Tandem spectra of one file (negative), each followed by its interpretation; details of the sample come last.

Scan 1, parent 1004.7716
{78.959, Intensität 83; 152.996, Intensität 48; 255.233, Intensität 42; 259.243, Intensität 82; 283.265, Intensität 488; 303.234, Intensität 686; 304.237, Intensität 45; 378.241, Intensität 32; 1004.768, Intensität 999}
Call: Likely formula C59H108NO9P ([M-H]-, ion C59H107NO9P-). Likely class: Glycerophospholipids. (p = 0.98). RT = 9.5 min CE 28.
Chance of each structure for C59H108NO9P [M-H]-: CCC=CCC=CCC=CCC=CCCCCCCC(=O)OC(COC(=O)CCCCCCCCCCCCCCCCC)COP(=O)(O)OCCNC(=O)CCCCCCCCCCCCCCC, p=30%; CCC=CCC=CCC=CCC=CCCCCCCC(=O)OCC(COP(=O)(O)OCCNC(=O)CCCCCCCCCCCCCCC)OC(=O)CCCCCCCCCCCCCCCCC, p=10%; other, p=60%
Fragment ions: 78.959: O3P-; 152.996: C3H6O5P-; 255.233: C16H31O2-; 259.243: C19H31-; 283.265: C18H35O2-; 303.234: C20H31O2-; 378.241: C18H37NO5P-; 1004.768: C59H107NO9P- (precursor)

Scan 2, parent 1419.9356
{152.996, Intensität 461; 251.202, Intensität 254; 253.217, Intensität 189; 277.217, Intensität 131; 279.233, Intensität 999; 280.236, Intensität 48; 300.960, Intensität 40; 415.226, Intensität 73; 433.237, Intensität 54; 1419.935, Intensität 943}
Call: Likely formula C79H138O17P2 ([M-H]-, ion C79H137O17P2-). Likely class: Glycerophospholipids. (p = 0.89). RT = 9.5 min CE 28.
Fragment ions: 152.996: C3H6O5P-; 251.202: C16H27O2-; 253.217: C16H29O2-; 277.217: C18H29O2-; 279.233: C18H31O2-; 300.960: C6H6O12P-; 415.226: C21H36O6P-; 433.237: C21H38O7P-; 1419.935: C79H137O17P2- (precursor)

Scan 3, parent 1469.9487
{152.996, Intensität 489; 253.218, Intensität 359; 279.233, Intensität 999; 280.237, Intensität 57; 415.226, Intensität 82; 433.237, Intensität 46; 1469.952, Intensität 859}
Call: A weak lead: CL 74:11, C83H140O17P2, [M-H]-. (p = 0.57). RT = 9.5 min CE 28.
Fragment ions: 152.996: C3H6O5P-; 253.218: C16H29O2-; 279.233: C18H31O2-; 415.226: C21H36O6P-; 433.237: C21H38O7P-; 1469.952: C83H139O17P2- (precursor)

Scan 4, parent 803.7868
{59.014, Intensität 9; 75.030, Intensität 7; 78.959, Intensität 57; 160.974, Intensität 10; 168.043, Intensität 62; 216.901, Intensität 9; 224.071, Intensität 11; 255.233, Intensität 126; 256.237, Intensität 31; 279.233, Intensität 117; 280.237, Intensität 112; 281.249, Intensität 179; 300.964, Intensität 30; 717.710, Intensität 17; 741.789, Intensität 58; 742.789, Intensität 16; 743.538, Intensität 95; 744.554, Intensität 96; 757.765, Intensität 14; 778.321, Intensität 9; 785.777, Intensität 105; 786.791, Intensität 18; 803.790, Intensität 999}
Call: Likely formula C53H104O4 ([M-H]-, ion C53H103O4-). (p = 0.73). RT = 9.5 min CE 28.
Chance of each structure for C53H104O4 [M-H]-: tripentacontanedioic acid, O=C(O)CCCCCCCCCCCCCCCCCCCCCCCCCCCCCCCCCCCCCCCCCCCCCCCCCCCC(=O)O, p=26%; 2,2-bis(20-methylhenicosyl)nonanedioic acid, CC(C)CCCCCCCCCCCCCCCCCCCC(CCCCCCCCCCCCCCCCCCCC(C)C)(CCCCCCC(=O)O)C(=O)O, p=14%; other, p=60%
Fragment ions: 59.014: C2H3O2-; 255.233: C16H31O2-; 279.233: C18H31O2-; 281.249: C18H33O2-; 741.789: C52H101O- (CH2O3 lost); 785.777: C53H101O3- (H2O lost); 803.790: C53H103O4- (precursor)

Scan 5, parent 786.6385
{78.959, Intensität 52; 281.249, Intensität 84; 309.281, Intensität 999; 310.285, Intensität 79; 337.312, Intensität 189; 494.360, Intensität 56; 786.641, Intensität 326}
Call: A weak lead: PE O-40:1, C45H90NO7P, [M-H]-. (p = 0.56). RT = 9.5 min CE 28.
Fragment ions: 78.959: O3P-; 281.249: C18H33O2-; 309.281: C20H37O2-; 337.312: C22H41O2-; 786.641: C45H89NO7P- (precursor)

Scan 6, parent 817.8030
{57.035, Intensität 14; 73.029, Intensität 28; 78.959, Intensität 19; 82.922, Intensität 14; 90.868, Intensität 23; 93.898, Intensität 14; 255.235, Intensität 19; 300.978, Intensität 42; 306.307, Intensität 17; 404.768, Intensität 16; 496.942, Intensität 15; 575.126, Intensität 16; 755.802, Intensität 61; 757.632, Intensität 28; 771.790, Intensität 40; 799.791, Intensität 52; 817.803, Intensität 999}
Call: Ion formula probably C54H105O4-. RT = 9.5 min CE 28.

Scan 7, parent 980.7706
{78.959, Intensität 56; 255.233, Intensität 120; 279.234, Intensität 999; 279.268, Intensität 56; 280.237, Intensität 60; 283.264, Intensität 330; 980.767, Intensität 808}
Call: Likely formula C57H108NO9P ([M-H]-, ion C57H107NO9P-). Likely class: Glycerophospholipids. (p = 0.81). RT = 9.5 min CE 28.
Chance of each structure for C57H108NO9P [M-H]-: CCCCCC=CCC=CCCCCCCCC(=O)OCC(COP(=O)(O)OCCNC(=O)CCCCCCCCCCCCCCC)OC(=O)CCCCCCCCCCCCCCCCC, p=15%; other, p=85%
Fragment ions: 78.959: O3P-; 255.233: C16H31O2-; 279.234: C18H31O2-; 283.264: C18H35O2-; 980.767: C57H107NO9P- (precursor)

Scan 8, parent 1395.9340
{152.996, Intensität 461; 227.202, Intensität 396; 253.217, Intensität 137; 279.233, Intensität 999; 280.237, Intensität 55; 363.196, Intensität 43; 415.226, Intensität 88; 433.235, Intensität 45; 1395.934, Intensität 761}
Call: Ion formula probably C77H137O17P2-. (p = 0.53). RT = 9.5 min CE 28.
Fragment ions: 152.996: C3H6O5P-; 227.202: C14H27O2-; 253.217: C16H29O2-; 279.233: C18H31O2-; 363.196: C24H27O3-; 415.226: C21H36O6P-; 433.235: C21H38O7P-; 1395.934: C77H137O17P2- (precursor)

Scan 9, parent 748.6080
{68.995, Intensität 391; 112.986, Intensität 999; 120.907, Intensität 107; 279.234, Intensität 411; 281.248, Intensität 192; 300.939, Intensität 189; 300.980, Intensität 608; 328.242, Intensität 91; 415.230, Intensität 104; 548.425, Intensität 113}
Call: Ion formula probably C43H83NNaO7-. Another ion of the same compound would help confirm this. (p = 0.61). RT = 9.5 min CE 28.
Fragment ions: 68.995: CH2NaO2-; 112.986: C2H2NaO4-; 279.234: C18H31O2-; 281.248: C18H33O2-

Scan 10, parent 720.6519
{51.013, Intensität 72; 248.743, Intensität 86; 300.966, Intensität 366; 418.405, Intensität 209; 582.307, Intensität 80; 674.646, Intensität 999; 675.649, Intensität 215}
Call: Ion formula probably C45H86NO5-. A better scan would help confirm this. (p = 0.85). RT = 9.6 min CE 28.
Fragment ions: 418.405: C28H52NO-; 674.646: C44H84NO3- (CH2O2 lost)

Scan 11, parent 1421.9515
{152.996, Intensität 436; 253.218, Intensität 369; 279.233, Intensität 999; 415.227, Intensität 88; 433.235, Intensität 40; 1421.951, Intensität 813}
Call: Likely formula C79H140O17P2 ([M-H]-, ion C79H139O17P2-). Likely class: Glycerophospholipids. (p = 0.71). RT = 9.6 min CE 28.
Fragment ions: 152.996: C3H6O5P-; 253.218: C16H29O2-; 279.233: C18H31O2-; 415.227: C21H36O6P-; 1421.951: C79H139O17P2- (precursor)

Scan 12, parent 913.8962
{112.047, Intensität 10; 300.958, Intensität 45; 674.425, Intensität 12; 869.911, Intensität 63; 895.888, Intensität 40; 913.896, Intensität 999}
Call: Ion formula probably C61H117O4-. RT = 9.6 min CE 28.

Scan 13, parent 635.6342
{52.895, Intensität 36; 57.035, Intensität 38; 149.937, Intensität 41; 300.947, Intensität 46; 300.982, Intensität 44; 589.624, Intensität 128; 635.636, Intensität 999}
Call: Likely inorganic or metal-containing ion. (p = 0.65). RT = 9.6 min CE 28.

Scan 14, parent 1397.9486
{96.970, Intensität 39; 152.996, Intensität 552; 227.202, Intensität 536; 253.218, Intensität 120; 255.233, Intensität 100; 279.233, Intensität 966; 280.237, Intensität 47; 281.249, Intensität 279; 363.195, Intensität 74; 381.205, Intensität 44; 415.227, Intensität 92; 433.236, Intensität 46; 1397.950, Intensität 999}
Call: A weak lead: CL 68:5, C77H140O17P2, [M-H]-. (p = 0.52). RT = 9.7 min CE 28.
Fragment ions: 96.970: H2O4P-; 152.996: C3H6O5P-; 227.202: C14H27O2-; 253.218: C16H29O2-; 255.233: C16H31O2-; 279.233: C18H31O2-; 281.249: C18H33O2-; 363.195: C17H32O6P-; 381.205: C17H34O7P-; 415.227: C21H36O6P-; 433.236: C21H38O7P-; 1397.950: C77H139O17P2- (precursor)

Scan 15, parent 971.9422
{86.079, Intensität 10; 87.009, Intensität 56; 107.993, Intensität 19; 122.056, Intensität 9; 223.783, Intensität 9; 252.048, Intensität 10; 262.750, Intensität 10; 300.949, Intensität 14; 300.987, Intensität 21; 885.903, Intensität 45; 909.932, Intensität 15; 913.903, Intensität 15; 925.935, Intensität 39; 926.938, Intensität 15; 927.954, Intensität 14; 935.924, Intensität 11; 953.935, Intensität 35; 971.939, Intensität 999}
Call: Mass differences fit CO2 to 927.954, CH2O2 to 925.935. Low-mass fragments fit 87.009 C3H3O3-. RT = 9.7 min CE 28.

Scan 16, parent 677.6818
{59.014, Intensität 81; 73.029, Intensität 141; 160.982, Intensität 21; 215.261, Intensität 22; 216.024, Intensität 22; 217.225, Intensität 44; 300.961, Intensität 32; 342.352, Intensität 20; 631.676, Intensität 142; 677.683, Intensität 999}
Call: Ion formula probably C45H89O3-. (p = 0.58). RT = 9.7 min CE 28.
Fragment ions: 59.014: C2H3O2-; 73.029: C3H5O2-; 631.676: C44H87O- (CH2O2 lost); 677.683: C45H89O3- (precursor)

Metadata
Organism: Mus musculus
Instrument: Thermo Q Exactive HF hybrid Orbitrap
Preparation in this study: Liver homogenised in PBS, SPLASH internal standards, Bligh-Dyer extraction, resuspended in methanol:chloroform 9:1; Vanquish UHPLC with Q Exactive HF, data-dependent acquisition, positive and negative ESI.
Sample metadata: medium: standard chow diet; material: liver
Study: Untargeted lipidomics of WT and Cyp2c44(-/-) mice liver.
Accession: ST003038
